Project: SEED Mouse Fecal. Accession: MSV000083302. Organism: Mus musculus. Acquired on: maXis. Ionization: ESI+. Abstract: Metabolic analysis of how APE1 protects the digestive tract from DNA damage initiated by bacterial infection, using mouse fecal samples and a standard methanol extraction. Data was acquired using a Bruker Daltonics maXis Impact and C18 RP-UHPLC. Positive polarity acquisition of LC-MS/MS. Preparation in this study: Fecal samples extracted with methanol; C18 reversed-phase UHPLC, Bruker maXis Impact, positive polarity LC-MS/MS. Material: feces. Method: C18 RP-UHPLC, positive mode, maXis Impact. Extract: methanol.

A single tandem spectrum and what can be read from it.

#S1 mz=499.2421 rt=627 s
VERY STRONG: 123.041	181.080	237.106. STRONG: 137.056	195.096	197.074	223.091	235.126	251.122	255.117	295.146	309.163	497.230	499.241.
Tentative composition C23H40NaO10+. A better scan would help confirm this.
